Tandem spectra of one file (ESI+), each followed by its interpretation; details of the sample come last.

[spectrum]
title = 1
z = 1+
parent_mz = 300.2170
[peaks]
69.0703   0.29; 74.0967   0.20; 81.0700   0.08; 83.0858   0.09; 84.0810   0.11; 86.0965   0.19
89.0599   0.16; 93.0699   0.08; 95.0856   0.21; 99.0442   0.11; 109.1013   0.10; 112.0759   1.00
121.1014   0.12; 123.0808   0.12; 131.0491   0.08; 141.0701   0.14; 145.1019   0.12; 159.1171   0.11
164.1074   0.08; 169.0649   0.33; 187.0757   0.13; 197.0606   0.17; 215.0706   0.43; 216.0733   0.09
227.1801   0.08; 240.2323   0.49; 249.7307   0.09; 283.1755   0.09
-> Best ion formula, uncertain: C16H30NO4+. (p = 0.74). Observed at 4.2 min.
Peaks: 164.1074 C10H14NO+; 159.1171 C12H15+; 145.1019 C11H13+; 141.0701 C11H9+; 131.0491 C9H7O+; 123.0808 C8H11O+; 121.1014 C9H13+; 109.1013 C8H13+; 99.0442 C5H7O2+; 95.0856 C7H11+; 93.0699 C7H9+; 83.0858 C6H11+; 81.0700 C6H9+; 69.0703 C5H9+

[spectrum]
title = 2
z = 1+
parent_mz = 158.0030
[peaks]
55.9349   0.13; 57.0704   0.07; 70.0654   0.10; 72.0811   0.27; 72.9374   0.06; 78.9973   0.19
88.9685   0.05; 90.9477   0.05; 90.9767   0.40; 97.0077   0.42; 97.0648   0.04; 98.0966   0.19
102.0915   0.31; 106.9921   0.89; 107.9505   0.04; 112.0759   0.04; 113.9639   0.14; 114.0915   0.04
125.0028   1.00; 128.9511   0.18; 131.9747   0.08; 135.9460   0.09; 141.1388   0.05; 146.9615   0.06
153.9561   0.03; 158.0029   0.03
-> Formula: undetermined. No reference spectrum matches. Observed at 4.3 min.

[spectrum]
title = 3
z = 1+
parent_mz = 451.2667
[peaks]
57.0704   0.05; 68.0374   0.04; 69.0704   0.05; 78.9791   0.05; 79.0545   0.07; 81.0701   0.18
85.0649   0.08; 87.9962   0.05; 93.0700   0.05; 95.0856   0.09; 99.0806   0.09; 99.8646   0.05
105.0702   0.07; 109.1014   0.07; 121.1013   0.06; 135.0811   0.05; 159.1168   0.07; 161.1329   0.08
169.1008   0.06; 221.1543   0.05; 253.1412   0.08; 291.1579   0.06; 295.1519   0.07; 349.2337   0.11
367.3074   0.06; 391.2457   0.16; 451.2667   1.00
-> Best ion formula, uncertain: C23H40NaO7+. (p = 0.58). Observed at 4.2 min.
Peaks: 451.2667 C23H40NaO7+ precursor; 391.2457 C21H36NaO5+ (loss of C2H4O2); 295.1519 C14H24NaO5+; 291.1579 C15H24NaO4+; 253.1412 C12H22NaO4+; 221.1543 C14H21O2+; 169.1008 C13H13+; 161.1329 C12H17+; 159.1168 C12H15+; 135.0811 C9H11O+; 121.1013 C9H13+; 109.1014 C8H13+; 105.0702 C8H9+; 99.0806 C6H11O+; 95.0856 C7H11+; 93.0700 C7H9+; 85.0649 C5H9O+; 81.0701 C6H9+; 79.0545 C6H7+; 78.9791 C2NaO2+; 69.0704 C5H9+; 57.0704 C4H9+

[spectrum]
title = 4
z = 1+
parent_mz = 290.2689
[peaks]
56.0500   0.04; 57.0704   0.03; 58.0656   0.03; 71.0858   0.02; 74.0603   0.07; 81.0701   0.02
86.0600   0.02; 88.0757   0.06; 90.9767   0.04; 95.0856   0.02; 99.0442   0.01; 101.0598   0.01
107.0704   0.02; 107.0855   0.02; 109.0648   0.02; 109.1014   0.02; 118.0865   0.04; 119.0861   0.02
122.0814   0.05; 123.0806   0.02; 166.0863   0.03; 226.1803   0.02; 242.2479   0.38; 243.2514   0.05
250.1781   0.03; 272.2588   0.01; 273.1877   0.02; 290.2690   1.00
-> Likely formula C16H35NO3 ([M+H]+, ion C16H36NO3+). Class: Organonitrogen compounds. (p = 0.87). Observed at 4.2 min.
Peaks: 290.2690 C16H36NO3+ precursor; 242.2479 C15H32NO+ (loss of CH4O2); 123.0806 C8H11O+; 122.0814 C4H12NO3+; 119.0861 C9H11+; 118.0865 C5H12NO2+; 109.1014 C8H13+; 109.0648 C7H9O+; 107.0855 C8H11+; 107.0704 C4H11O3+; 95.0856 C7H11+; 88.0757 C4H10NO+; 86.0600 C4H8NO+; 81.0701 C6H9+; 74.0603 C3H8NO+; 71.0858 C5H11+; 58.0656 C3H8N+; 57.0704 C4H9+; 56.0500 C3H6N+
Possible structures for C16H35NO3 [M+H]+ (probability): N,N-bis(2-hydroxyethyl)dodecan-1-amine oxide, CCCCCCCCCCCC[N+]([O-])(CCO)CCO: 0.49; none of these: 0.51

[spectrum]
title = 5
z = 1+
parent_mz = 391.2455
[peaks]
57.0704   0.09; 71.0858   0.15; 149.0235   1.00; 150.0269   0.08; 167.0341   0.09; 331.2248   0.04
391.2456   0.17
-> Likely formula C21H36O5 ([M+Na]+, ion C21H36NaO5+). A better scan would help confirm this. (p = 0.86). Observed at 4.2 min.
Peaks: 391.2456 C21H36NaO5+ precursor; 167.0341 C8H7O4+; 149.0235 C8H5O3+; 71.0858 C5H11+; 57.0704 C4H9+
Possible structures for C21H36O5 [M+Na]+ (probability): 1,2r-diacetoxy-4r-hydroxy-n-heptadeca-16-yne, C#CCCCCCCCCCCCC(O)CC(COC(C)=O)OC(C)=O: 0.08; [(2R,4R)-2-acetyloxy-1-hydroxyheptadec-16-yn-4-yl] acetate, C#CCCCCCCCCCCCC(CC(CO)OC(C)=O)OC(C)=O: 0.08; 1,4r-diacetoxy-2r-hydroxy-n-heptadec-16-yne, C#CCCCCCCCCCCCC(CC(O)COC(C)=O)OC(C)=O: 0.03; none of these: 0.81

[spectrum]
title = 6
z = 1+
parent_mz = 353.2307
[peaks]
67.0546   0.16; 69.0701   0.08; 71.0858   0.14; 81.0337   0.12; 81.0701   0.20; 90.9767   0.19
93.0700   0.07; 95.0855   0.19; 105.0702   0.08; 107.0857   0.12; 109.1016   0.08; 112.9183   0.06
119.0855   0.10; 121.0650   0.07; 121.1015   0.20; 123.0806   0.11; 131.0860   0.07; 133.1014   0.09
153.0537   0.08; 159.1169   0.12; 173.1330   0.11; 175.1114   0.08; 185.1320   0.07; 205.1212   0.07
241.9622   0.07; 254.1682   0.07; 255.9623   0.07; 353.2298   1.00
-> Best ion formula, uncertain: C18H34NaO5+. A better scan would help confirm this. (p = 0.71). Observed at 4.3 min.
Peaks: 353.2298 C18H34NaO5+ precursor; 185.1320 C14H17+; 175.1114 C12H15O+; 173.1330 C13H17+; 159.1169 C12H15+; 133.1014 C10H13+; 131.0860 C10H11+; 123.0806 C8H11O+; 121.1015 C9H13+; 121.0650 C8H9O+; 119.0855 C9H11+; 109.1016 C8H13+; 107.0857 C8H11+; 105.0702 C8H9+; 95.0855 C7H11+; 93.0700 C7H9+; 81.0701 C6H9+; 81.0337 C5H5O+; 71.0858 C5H11+; 69.0701 C5H9+; 67.0546 C5H7+

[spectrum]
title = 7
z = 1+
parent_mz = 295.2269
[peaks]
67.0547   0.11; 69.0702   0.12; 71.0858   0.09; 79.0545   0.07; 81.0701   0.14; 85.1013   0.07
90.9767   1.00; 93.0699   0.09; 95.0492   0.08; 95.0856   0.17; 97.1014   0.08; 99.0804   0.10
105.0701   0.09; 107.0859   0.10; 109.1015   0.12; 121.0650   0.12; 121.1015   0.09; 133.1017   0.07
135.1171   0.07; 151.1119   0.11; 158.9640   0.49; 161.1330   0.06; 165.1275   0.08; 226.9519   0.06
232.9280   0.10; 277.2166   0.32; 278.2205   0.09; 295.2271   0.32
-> Likely formula C18H30O3 ([M+H]+, ion C18H31O3+). Observed at 4.1 min.

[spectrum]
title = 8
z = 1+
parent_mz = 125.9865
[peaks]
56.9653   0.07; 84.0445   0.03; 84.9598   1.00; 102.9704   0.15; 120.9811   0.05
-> Reads as calcium adduct ion (CaC3H4NO2+). (p = 0.65). Observed at 4.2 min.

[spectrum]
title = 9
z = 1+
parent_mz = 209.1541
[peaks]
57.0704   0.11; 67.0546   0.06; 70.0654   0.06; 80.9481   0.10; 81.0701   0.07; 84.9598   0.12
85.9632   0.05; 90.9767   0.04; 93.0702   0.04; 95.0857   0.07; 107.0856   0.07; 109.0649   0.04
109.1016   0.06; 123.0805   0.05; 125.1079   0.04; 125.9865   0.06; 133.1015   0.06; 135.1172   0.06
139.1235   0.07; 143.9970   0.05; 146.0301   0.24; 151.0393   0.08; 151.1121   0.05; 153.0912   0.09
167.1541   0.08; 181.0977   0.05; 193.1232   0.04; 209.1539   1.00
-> Precursor loses C4H8 to 153.0912. Fragments with one fitting formula: 151.1121 C10H15O+, 139.1235 C8H15N2+, 135.1172 C10H15+, 133.1015 C10H13+, 123.0805 C8H11O+, 109.1016 C8H13+, 109.0649 C7H9O+, 107.0856 C8H11+, 95.0857 C7H11+, 93.0702 C7H9+, 81.0701 C6H9+, 67.0546 C5H7+, 57.0704 C4H9+. Formula: undetermined. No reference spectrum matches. Observed at 4.3 min.

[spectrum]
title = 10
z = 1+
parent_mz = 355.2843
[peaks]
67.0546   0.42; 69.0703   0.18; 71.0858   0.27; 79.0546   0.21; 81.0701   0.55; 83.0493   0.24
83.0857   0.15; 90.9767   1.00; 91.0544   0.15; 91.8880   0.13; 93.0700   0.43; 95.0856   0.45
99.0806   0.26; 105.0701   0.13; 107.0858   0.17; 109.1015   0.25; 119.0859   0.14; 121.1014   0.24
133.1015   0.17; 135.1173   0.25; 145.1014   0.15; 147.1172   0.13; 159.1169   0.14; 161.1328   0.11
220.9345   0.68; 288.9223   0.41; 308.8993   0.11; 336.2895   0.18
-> Likely formula C21H38O4 ([M+H]+, ion C21H39O4+). (p = 0.85). Observed at 4.3 min.
Peaks: 161.1328 C12H17+; 159.1169 C12H15+; 147.1172 C11H15+; 145.1014 C11H13+; 135.1173 C10H15+; 133.1015 C10H13+; 121.1014 C9H13+; 119.0859 C9H11+; 109.1015 C8H13+; 107.0858 C8H11+; 105.0701 C8H9+; 99.0806 C6H11O+; 95.0856 C7H11+; 93.0700 C7H9+; 91.0544 C7H7+; 83.0857 C6H11+; 83.0493 C5H7O+; 81.0701 C6H9+; 79.0546 C6H7+; 71.0858 C5H11+; 69.0703 C5H9+; 67.0546 C5H7+
Possible structures for C21H38O4 [M+H]+ (probability): Rioprostil, CCCCC(C)(O)CC=CC1C(O)CC(=O)C1CCCCCCCO: 0.40; CCCCCC(=O)CCC1C(C)CC(O)C1CCCCCCC(=O)O: 0.04; none of these: 0.56

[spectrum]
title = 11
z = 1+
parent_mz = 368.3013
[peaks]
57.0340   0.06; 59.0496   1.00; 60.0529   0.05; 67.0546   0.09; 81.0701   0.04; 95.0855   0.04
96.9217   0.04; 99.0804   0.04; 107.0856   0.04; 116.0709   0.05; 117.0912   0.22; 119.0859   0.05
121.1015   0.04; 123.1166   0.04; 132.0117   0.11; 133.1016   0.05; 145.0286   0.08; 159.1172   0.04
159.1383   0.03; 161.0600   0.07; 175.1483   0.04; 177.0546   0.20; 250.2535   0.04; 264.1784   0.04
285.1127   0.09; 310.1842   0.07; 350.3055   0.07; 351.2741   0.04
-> Likely formula C18H38O6 ([M+NH4]+, ion C18H42NO6+). A better scan would help confirm this. (p = 0.84). Observed at 4.4 min.
Peaks: 351.2741 C18H39O6+ (loss of NH3); 250.2535 C17H32N+; 159.1172 C12H15+; 133.1016 C10H13+; 119.0859 C9H11+; 117.0912 C6H13O2+; 107.0856 C8H11+; 99.0804 C6H11O+; 95.0855 C7H11+; 81.0701 C6H9+; 67.0546 C5H7+; 59.0496 C3H7O+; 57.0340 C3H5O+
Possible structures for C18H38O6 [M+NH4]+ (probability): CCCOC(C)COC(C)COC(C)COC(C)COC(C)CO: 0.16; CC(O)COC(C)COC(C)COC(C)COC(C)COC(C)C (in silico): 0.11; CC(C)OC(C)COC(C)COC(C)COC(C)COC(C)CO: 0.05; CCCOCC(C)OCC(C)OCC(C)OCC(C)OCC(C)O: 0.04; none of these: 0.64

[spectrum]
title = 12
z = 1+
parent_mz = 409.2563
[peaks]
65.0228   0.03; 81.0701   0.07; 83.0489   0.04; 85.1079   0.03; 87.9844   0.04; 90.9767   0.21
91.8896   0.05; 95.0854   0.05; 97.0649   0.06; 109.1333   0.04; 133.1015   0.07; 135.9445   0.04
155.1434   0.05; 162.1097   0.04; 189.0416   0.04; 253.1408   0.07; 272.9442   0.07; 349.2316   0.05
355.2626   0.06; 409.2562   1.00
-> Best ion formula, uncertain: C21H38NaO6+. A better scan would help confirm this. Observed at 4.2 min.

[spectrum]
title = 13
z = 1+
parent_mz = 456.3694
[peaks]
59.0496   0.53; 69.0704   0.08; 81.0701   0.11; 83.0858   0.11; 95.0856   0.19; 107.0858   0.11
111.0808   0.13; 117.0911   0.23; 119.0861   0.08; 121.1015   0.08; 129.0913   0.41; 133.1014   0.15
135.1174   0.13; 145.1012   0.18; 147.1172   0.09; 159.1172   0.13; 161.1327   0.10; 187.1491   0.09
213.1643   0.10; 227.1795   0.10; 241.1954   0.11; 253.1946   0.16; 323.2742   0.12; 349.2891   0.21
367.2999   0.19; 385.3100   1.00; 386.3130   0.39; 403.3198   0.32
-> [M+NH4]+ of C26H46O5; a weak lead is CC(O)C(O)CCC(C)C1CCC2C3C(O)CC4CC(O)CCC4(C)C3CC(O)C12C or something close to it. (p = 0.52). Observed at 4.2 min.
Peaks: 385.3100 C26H41O2+ (loss of H9NO3); 367.2999 C26H39O+ (loss of H11NO4); 323.2742 C24H35+; 241.1954 C18H25+; 227.1795 C17H23+; 213.1643 C16H21+; 187.1491 C14H19+; 161.1327 C12H17+; 159.1172 C12H15+; 147.1172 C11H15+; 145.1012 C11H13+; 135.1174 C10H15+; 133.1014 C10H13+; 129.0913 C7H13O2+; 121.1015 C9H13+; 119.0861 C9H11+; 117.0911 C6H13O2+; 111.0808 C7H11O+; 107.0858 C8H11+; 95.0856 C7H11+; 83.0858 C6H11+; 81.0701 C6H9+; 69.0704 C5H9+; 59.0496 C3H7O+
Possible structures for C26H46O5 [M+NH4]+ (probability): CC(O)C(O)CCC(C)C1CCC2C3C(O)CC4CC(O)CCC4(C)C3CC(O)C12C: 0.22; CC(CCC(O)CCO)C1CCC2C3C(O)CC4CC(O)CCC4(C)C3CC(O)C12C: 0.13; none of these: 0.65

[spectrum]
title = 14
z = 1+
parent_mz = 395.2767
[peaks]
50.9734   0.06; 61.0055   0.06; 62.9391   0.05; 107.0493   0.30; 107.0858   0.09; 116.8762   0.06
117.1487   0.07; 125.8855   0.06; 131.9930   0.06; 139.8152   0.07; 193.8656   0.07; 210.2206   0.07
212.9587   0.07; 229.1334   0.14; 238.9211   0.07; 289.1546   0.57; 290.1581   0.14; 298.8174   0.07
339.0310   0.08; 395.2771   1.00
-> Fragments with one fitting formula: 107.0858 C8H11+, 107.0493 C7H7O+. Formula: undetermined. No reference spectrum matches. Observed at 4.2 min.

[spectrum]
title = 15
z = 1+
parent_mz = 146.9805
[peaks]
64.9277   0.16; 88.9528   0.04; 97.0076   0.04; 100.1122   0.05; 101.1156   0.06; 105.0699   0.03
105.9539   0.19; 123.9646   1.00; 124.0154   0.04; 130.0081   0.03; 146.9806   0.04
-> Likely inorganic or metal-containing ion. (p = 0.80). Observed at 4.2 min.

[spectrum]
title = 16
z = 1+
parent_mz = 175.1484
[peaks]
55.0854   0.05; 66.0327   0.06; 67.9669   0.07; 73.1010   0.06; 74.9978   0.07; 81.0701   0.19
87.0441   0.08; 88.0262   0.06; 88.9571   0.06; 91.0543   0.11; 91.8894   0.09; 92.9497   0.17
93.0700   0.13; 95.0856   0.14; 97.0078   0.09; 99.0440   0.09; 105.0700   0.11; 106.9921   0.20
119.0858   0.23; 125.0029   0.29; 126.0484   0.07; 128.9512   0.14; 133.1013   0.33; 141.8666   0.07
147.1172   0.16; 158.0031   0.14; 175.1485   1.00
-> Ion formula C13H19+; adduct and structure open. Possibly formed in the source. Observed at 4.1 min.

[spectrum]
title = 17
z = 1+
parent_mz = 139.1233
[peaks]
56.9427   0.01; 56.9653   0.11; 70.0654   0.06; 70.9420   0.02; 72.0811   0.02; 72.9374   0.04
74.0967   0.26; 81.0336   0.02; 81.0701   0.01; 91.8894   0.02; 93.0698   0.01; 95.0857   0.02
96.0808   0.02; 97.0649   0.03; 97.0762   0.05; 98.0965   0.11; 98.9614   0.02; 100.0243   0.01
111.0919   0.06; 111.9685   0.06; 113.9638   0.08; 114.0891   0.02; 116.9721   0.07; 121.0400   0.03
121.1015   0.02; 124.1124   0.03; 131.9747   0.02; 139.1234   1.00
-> Best ion formula, uncertain: C8H15N2+. The call may need more than this one scan. (p = 0.73). Observed at 4.3 min.
Peaks: 139.1234 C8H15N2+ precursor; 111.0919 C6H11N2+ (loss of C2H4); 98.0965 C6H12N+ (loss of C2H3N); 97.0762 C5H9N2+ (loss of C3H6); 96.0808 C6H10N+ (loss of C2H5N); 95.0857 C7H11+ (loss of CH4N2); 93.0698 C7H9+ (loss of CH6N2); 81.0701 C6H9+ (loss of C2H6N2); 74.0967 C4H12N+ (loss of C4H3N); 72.0811 C4H10N+ (loss of C4H5N); 70.0654 C4H8N+ (loss of C4H7N)

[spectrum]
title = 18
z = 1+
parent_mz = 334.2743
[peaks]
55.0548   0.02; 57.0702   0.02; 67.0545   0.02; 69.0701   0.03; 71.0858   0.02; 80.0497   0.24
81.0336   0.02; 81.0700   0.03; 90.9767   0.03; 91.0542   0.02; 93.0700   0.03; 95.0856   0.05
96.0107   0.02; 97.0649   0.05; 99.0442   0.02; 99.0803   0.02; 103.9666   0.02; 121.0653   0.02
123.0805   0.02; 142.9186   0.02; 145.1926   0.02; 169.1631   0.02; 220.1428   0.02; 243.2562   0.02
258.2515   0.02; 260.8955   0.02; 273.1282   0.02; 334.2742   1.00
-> [M]+ of C21H36NO2; a weak lead is 16-pyridin-1-ium-1-ylhexadecanoic acid, O=C(O)CCCCCCCCCCCCCCC[n+]1ccccc1 or something close to it. (p = 0.65). Observed at 4.2 min.
Peaks: 334.2742 C21H36NO2+ precursor; 123.0805 C8H11O+; 121.0653 C8H9O+; 99.0803 C6H11O+; 99.0442 C5H7O2+; 97.0649 C6H9O+; 95.0856 C7H11+; 93.0700 C7H9+; 91.0542 C7H7+; 81.0700 C6H9+; 81.0336 C5H5O+; 80.0497 C5H6N+; 71.0858 C5H11+; 69.0701 C5H9+; 67.0545 C5H7+; 57.0702 C4H9+; 55.0548 C4H7+
Possible structures for C21H36NO2 [M]+ (probability): 16-pyridin-1-ium-1-ylhexadecanoic acid, O=C(O)CCCCCCCCCCCCCCC[n+]1ccccc1: 0.65; none of these: 0.35

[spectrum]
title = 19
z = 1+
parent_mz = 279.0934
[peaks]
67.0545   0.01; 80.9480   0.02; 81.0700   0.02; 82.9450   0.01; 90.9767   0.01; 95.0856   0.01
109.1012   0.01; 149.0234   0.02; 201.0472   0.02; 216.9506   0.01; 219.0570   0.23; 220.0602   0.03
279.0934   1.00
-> Best ion formula, uncertain: C18H16OP+. Observed at 4.2 min.
